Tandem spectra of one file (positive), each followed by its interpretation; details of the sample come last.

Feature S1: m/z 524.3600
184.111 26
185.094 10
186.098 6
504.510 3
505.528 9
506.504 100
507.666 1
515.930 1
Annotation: Ion formula probably C26H53NO7P+. The selected precursor is its M+2 isotope peak. Retention time: 19.6 min.

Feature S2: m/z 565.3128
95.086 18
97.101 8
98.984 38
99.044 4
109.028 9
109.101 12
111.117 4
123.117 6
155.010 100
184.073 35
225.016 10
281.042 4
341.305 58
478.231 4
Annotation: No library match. Ranked ion formulas (unconfirmed): C32H46NaO7+ 0.14. Low-mass fragments fit 123.117 C9H15+, 109.101 C8H13+, 97.101 C7H13+, 95.086 C7H11+. Retention time: 19.7 min.

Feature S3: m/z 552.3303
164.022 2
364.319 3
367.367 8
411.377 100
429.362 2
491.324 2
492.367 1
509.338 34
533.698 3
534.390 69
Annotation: Ion formula probably C26H51NO9P+. This scan alone may not settle the call. Some main peaks are unassigned, so the spectrum may be mixed. Retention time: 19.8 min.

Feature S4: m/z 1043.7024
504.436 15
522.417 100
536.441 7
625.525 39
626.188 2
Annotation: The ion is C52H105N2O14P2+. This scan alone may not settle the call. Some main peaks are unassigned, so the spectrum may be mixed. Retention time: 19.8 min.

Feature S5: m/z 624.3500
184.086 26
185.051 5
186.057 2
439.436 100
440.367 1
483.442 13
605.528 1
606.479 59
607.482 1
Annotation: The ion is C29H55NO11P+. This scan alone may not settle the call. Some main peaks are unassigned, so the spectrum may be mixed. Retention time: 19.8 min.

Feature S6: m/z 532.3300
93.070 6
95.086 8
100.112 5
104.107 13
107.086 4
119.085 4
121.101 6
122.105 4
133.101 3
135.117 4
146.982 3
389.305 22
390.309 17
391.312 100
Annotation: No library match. No confident formula. Losses from the precursor: C2H8NO4P to 391.312. Low-mass fragments fit 121.101 C9H13+, 104.107 C5H14NO+, 95.086 C7H11+, 93.070 C7H9+. Retention time: 19.9 min.

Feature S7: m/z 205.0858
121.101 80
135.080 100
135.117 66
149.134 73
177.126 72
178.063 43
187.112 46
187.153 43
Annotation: Ion formula probably C12H13O3+. This spectrum alone may not be enough to confirm it. Retention time: 19.9 min.

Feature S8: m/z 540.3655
104.107 69 C5H14NO+
125.000 2
184.073 100 C5H15NO4P+
258.110 4
357.300 2
522.355 9 C26H53NO7P+ (H2O lost)
540.366 37 C26H55NO8P+ (precursor)
Annotation: C26H55NO8P+; most likely C26H54NO8P as [M+H]+. No structure assigned. Class: Glycerophospholipids. (p = 0.91). Retention time: 20.0 min.

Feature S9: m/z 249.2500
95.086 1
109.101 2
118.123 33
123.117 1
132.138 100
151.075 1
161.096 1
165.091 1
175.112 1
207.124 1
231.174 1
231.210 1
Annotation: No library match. No confident formula. Retention time: 20.0 min.

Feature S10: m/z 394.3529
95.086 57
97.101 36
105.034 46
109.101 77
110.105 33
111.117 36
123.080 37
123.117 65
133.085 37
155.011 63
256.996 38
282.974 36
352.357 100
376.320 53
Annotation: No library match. No confident formula. Low-mass fragments fit 111.117 C8H15+, 109.101 C8H13+, 97.101 C7H13+, 95.086 C7H11+. Retention time: 20.3 min.

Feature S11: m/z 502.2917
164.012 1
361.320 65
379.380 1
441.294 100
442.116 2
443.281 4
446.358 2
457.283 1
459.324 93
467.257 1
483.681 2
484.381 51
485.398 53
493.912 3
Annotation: The ion is C23H46NNaO7P+. This scan alone may not settle the call. Some main peaks are unassigned, so the spectrum may be mixed. Retention time: 20.3 min.

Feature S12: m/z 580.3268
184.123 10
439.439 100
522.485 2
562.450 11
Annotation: Ion formula probably C27H51NO10P+. This scan alone may not settle the call. Some main peaks are unassigned, so the spectrum may be mixed. Retention time: 20.4 min.

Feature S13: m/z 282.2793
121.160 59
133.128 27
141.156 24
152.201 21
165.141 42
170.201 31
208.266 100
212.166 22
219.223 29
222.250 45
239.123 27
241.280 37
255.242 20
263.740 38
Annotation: Ion formula probably C18H36NO+. Retention time: 20.4 min.

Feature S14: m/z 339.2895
93.070 6 C7H9+
95.086 22 C7H11+
97.101 15 C7H13+
107.086 7 C8H11+
109.101 16 C8H13+
111.117 7 C8H15+
121.101 16 C9H13+
123.117 7 C9H15+
135.117 15 C10H15+
149.133 7 C11H17+
283.182 28
293.284 7 C20H37O+ (CH2O2 lost)
321.278 8 C21H37O2+ (H2O lost)
339.290 100 C21H39O3+ (precursor)
Annotation: C21H39O3+; most likely C21H38O3 as [M+H]+. No structure assigned. (p = 0.73). Retention time: 20.5 min.

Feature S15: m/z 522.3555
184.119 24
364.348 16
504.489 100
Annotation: The ion is C26H53NO7P+. This scan alone may not settle the call. Some main peaks are unassigned, so the spectrum may be mixed. Retention time: 20.6 min.

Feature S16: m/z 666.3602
95.086 5 C7H11+
97.101 3
109.101 3
113.060 17 C6H9O2+
141.055 17 C7H9O3+
155.010 3
184.073 59 C5H15NO4P+
185.077 3
215.091 9 C10H15O5+
228.087 3
267.268 5 C18H35O+
341.305 12 C21H41O3+
395.315 4 C24H43O4+
481.352 100 C28H49O6+
Annotation: A weak lead: PS 25:2;O2, C31H56NO12P, [M+H]+. (p = 0.77). Retention time: 20.6 min.

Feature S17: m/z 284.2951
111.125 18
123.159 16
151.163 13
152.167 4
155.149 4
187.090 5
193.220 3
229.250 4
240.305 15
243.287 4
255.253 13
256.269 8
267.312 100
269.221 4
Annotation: Ion formula probably C18H38NO+. Some main peaks are unassigned, so the spectrum may be mixed. Retention time: 20.7 min.

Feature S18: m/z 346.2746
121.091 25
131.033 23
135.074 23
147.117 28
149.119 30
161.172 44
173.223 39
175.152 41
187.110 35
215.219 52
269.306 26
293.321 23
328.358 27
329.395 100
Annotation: Ion formula probably C22H36NO2+. Some main peaks are unassigned, so the spectrum may be mixed. Retention time: 20.8 min.

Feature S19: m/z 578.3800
104.107 2
184.073 100 C5H15NO4P+
215.091 3
338.137 2
364.262 1
425.326 3
437.327 12 C26H45O5+
578.384 10 C29H57NO8P+ (precursor)
Annotation: C29H57NO8P+; most likely C29H56NO8P as [M+H]+. No structure assigned. Class: Glycerophospholipids. (p = 0.80). Retention time: 20.8 min.

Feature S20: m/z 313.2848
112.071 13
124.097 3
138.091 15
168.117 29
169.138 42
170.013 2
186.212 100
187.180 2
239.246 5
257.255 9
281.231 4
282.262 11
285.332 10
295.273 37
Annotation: Ion formula probably C18H37N2O2+. Some main peaks are unassigned, so the spectrum may be mixed. Retention time: 20.8 min.

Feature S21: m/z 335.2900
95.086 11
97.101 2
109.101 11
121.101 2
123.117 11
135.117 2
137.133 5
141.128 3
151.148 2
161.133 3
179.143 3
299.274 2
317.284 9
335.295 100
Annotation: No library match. No confident formula. Low-mass fragments fit 135.117 C10H15+, 123.117 C9H15+, 121.101 C9H13+, 109.101 C8H13+, 97.101 C7H13+, 95.086 C7H11+. Retention time: 20.8 min.

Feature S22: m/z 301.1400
95.049 1
135.081 4 C9H11O+
140.143 1
149.060 2 C9H9O2+
153.127 2 C10H17O+
179.143 2 C12H19O+
189.091 2 C12H13O2+
203.106 2
216.115 5
217.122 39 C14H17O2+ (C2H5NaO2 lost)
231.138 2 C15H19O2+ (CH3NaO2 lost)
245.154 2
283.206 2
301.141 100 C16H22NaO4+ (precursor)
Annotation: Ion formula probably C16H22NaO4+. This spectrum alone may not be enough to confirm it. (p = 0.54). Retention time: 20.8 min.
Chance of each structure for C16H22O4 [M+Na]+: 0.10 Diisobutyl phthalate, CC(C)COC(=O)c1ccccc1C(=O)OCC(C)C; 0.04 Dibutyl terephthalate, CCCCOC(=O)c1ccc(C(=O)OCCCC)cc1; 0.86 none of these

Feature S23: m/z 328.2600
131.085 8 C10H11+
145.101 6 C11H13+
159.117 8 C12H15+
173.132 8 C13H17+
186.185 6 C11H24NO+
187.189 12
227.179 8 C17H23+
267.268 5
269.228 16 C20H29+ (C2H5NO lost)
293.226 20 C22H29+ (H2O + NH3 lost)
300.317 6
310.347 31
311.237 64 C22H31O+ (NH3 lost)
328.263 100 C22H34NO+ (precursor)
Annotation: Ion formula probably C22H34NO+. (p = 0.80). Retention time: 20.9 min.

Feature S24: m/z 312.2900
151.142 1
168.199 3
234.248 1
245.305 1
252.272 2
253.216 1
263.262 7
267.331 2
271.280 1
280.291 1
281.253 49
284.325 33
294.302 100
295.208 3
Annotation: Ion formula probably C19H38NO2+. Some main peaks are unassigned, so the spectrum may be mixed. Retention time: 20.9 min.

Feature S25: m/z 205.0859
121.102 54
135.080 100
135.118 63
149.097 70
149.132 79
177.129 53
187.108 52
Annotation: Ion formula probably C12H13O3+. Retention time: 20.9 min.

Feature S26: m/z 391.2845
95.086 54 C7H11+
97.101 27 C7H13+
107.086 35 C8H11+
109.101 94 C8H13+
119.086 37 C9H11+
121.101 32 C9H13+
123.117 66 C9H15+
135.117 27 C10H15+
149.023 100 C8H5O3+
149.060 28 C9H9O2+
151.148 32 C11H19+
167.993 53
359.242 39
373.150 51
Annotation: Ion formula probably C24H39O4+. (p = 0.85). Retention time: 21.0 min.

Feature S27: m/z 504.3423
104.107 37 C5H14NO+
110.060 16 C6H8NO+
146.982 1
163.015 1
264.063 5
363.289 1
444.258 2
445.269 100 C21H43NaO6P+ (C3H9N lost)
504.344 43 C24H52NNaO6P+ (precursor)
Annotation: A weak lead: LPC O-16:0, C24H52NO6P, [M+Na]+. (p = 0.62). Retention time: 21.0 min.

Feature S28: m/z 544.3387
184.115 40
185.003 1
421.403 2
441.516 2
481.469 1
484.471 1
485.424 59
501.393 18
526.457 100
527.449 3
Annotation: Ion formula probably C28H51NO7P+. This scan alone may not settle the call. Some main peaks are unassigned, so the spectrum may be mixed. Retention time: 21.0 min.

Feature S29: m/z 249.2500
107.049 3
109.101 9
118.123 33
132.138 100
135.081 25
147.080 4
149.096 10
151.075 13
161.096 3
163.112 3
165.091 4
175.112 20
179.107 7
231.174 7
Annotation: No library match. No confident formula. Retention time: 21.1 min.

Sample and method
Species: Mus musculus; MERS coronavirus
MS platform: LTQ Orbitrap Velos
Study design: Lipidomics of lungs from hDPP4 transgenic mice infected with mouse-adapted icMERS-CoV at two doses, compared with mock-infected controls, sampled on days 2, 4 and 7. The study is part of a multi-omics compendium of host responses to viral infection.
Method: lipidomics LC-MS/MS positive mode, LTQ Orbitrap Velos, HSS T3
Strain: C57BL/6J-hDPP4
Treatment: icMERS-CoV MA1 infection, 5x10^4 pfu
Dose: 5x10^4 pfu
Time: day 2
Material: lung
Dataset: Mouse lung lipidome response to an icMERS coronavirus MM001
